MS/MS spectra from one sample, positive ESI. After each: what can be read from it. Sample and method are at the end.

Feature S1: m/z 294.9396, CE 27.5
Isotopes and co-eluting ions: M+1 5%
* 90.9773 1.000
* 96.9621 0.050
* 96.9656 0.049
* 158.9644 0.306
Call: Reads as inorganic or metal-containing ion. RT 19.2 min.

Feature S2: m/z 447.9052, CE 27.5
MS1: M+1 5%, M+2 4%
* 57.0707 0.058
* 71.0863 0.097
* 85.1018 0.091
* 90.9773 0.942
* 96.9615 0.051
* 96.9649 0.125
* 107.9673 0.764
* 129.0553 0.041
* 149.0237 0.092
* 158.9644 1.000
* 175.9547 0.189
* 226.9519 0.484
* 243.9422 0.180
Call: Reads as inorganic or metal-containing ion. RT 19.1 min.

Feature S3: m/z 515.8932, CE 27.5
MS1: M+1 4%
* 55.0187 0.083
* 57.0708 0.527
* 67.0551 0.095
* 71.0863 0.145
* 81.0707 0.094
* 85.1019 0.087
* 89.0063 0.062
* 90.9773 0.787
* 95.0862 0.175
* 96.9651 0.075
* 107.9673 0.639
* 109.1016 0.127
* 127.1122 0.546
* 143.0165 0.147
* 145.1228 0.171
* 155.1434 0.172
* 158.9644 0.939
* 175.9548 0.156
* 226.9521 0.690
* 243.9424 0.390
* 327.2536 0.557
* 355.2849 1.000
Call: Probably not a sample metabolite as such: salt cluster ion, C6H6NO15Na8+. RT 19.2 min.

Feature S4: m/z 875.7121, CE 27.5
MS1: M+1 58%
* 67.0550 0.040 C5H7+
* 69.0707 0.042 C5H9+
* 71.0863 0.058 C5H11+
* 79.0550 0.032 C6H7+
* 81.0706 0.058 C6H9+
* 83.0863 0.058 C6H11+
* 90.9773 0.042
* 95.0862 0.137 C7H11+
* 96.9620 0.033
* 96.9649 0.056
* 97.1018 0.053 C7H13+
* 109.1017 0.049 C8H13+
* 121.1018 0.060 C9H13+
* 123.1172 0.044 C9H15+
* 135.1172 0.045 C10H15+
* 573.4888 0.101
* 575.5051 0.093 C37H67O4+
* 595.4694 0.113 C37H64NaO4+
* 597.4877 0.185
* 619.4702 0.139 C39H64NaO4+
* 645.5081 0.060 C38H70NaO6+
* 875.7111 1.000 precursor
Call: Ion C55H96NaO6+, likely [M+Na]+ of C55H96O6; structure open. Likely class: Glycerolipids. A better scan would help confirm this. RT 19.1 min.

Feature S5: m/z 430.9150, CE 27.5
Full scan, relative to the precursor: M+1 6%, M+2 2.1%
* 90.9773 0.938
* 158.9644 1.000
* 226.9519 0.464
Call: Probably not a sample metabolite as such: salt cluster ion, C6H6O12Na7+. RT 19.1 min.

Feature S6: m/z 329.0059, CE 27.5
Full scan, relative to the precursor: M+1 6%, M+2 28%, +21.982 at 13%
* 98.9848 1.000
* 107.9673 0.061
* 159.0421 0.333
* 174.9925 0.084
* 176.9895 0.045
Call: Ion formula probably C9H19Cl3O4P+. What was isolated is the M+2 isotope of that ion. RT 19.1 min.

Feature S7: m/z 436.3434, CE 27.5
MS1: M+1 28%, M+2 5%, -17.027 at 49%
* 54.9089 0.046
* 57.0707 0.203 C4H9+
* 71.0864 0.312 C5H11+
* 89.0603 0.126
* 96.9224 0.261
* 96.9634 0.264
* 113.1332 0.060 C8H17+
* 123.1173 0.078 C9H15+
* 133.0863 0.092
* 149.0237 1.000 C8H5O3+
* 155.9637 0.046
* 164.9208 0.397
* 167.0342 0.245 C8H7O4+
* 191.0701 0.109 C11H11O3+
* 191.8800 0.061
* 194.1629 0.050
* 209.0813 0.150 C11H13O4+
* 232.9081 0.561
* 304.2966 0.050
* 305.7556 0.048
* 310.8476 0.050
* 358.1100 0.048
Call: [M+NH4]+ of C26H42O4; a weak lead is Diisononyl phthalate, CC(C)CCCCCCOC(=O)c1ccccc1C(=O)OCCCCCCC(C)C or something close to it. Likely class: Benzene and substituted derivatives. RT 19.1 min.
Ranked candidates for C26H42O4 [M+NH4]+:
  Diisononyl phthalate, CC(C)CCCCCCOC(=O)c1ccccc1C(=O)OCCCCCCC(C)C 26%
  3-O-pentadecyl 1-O-propyl benzene-1,3-dicarboxylate, CCCCCCCCCCCCCCCOC(=O)c1cccc(C(=O)OCCC)c1 3%
  Dinonyl phthalate, CCCCCCCCCOC(=O)c1ccccc1C(=O)OCCCCCCCCC 3%
  Octyl decyl phthalate, CCCCCCCCCCOC(=O)c1ccccc1C(=O)OCCCCCCCC 3%
  none of these 65%

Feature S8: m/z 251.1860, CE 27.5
* 57.0344 0.075 C3H5O+
* 57.0708 0.089 C4H9+
* 59.0500 0.852 C3H7O+
* 81.0706 0.053 C6H9+
* 83.0863 0.100 C6H11+
* 89.0604 0.439 C4H9O2+
* 93.0705 0.052 C7H9+
* 95.0498 0.111 C6H7O+
* 95.0861 0.094 C7H11+
* 98.9848 1.000
* 101.0967 0.394 C6H13O+
* 107.0708 0.052 C4H11O3+
* 117.0915 0.129 C6H13O2+
* 121.1016 0.058 C9H13+
* 133.0863 0.108 C6H13O3+
* 137.0965 0.085 C9H13O+
* 149.1177 0.105 C7H17O3+
* 153.0701 0.214
* 159.0421 0.328
* 191.1047 0.051
* 233.0366 0.140
* 233.1902 0.091
Call: Ion C12H27O5+, likely [M+H]+ of C12H26O5; structure open. The spectrum may be mixed. RT 19.1 min.

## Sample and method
Organism or sample type: Homo sapiens
Mass spectrometer: Thermo Q Exactive Orbitrap
Run details: clinical group: healthy; extract: acetonitrile phase (polar lipids); material: adipose tissue; extraction phase: ACN; sample source: Abdominal WAT; chromatography: Reversed phase; Thermo Accucore C18 (150 x 2.1mm,2.6um)
Study: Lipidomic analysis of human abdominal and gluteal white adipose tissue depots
